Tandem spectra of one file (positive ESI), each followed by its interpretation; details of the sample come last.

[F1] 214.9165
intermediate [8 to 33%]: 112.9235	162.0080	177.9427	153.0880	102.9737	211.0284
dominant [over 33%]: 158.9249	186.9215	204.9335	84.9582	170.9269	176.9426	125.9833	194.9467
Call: Reads as inorganic or metal-containing ion. Estimated probability 0.80. tR 0.2 min.

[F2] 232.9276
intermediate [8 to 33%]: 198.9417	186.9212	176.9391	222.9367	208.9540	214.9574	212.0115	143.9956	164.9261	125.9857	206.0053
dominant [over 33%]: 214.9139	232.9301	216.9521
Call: Reads as inorganic or metal-containing ion. This scan alone may not settle the call. Estimated probability 0.78. tR 0.2 min.

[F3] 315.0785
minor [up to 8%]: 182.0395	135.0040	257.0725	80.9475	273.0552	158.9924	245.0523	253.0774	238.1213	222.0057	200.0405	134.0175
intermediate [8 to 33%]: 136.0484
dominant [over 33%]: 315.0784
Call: Likely EDTA, O=C(O)CN(CCN(CC(=O)O)CC(=O)O)CC(=O)O (C10H16N2O8, [M+Na]+). Class: Carboxylic acids and derivatives. This ion alone may not settle the call. Estimated probability 0.88. tR 0.3 min.
Annotated peaks: 158.9924 C5H3O6+ (C5H13N2NaO2 lost) | 200.0405 C4H10NO8+ (C6H6NNa lost) | 253.0774 C9H14N2NaO5+ (CH2O3 lost) | 257.0725 C8H14N2NaO6+ (C2H2O2 lost) | 273.0552 C9H14NaO8+ (CH2N2 lost) | 315.0784 precursor

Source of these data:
Sample origin: Homo sapiens
MS platform: maXis
Study: DrugMetabolism
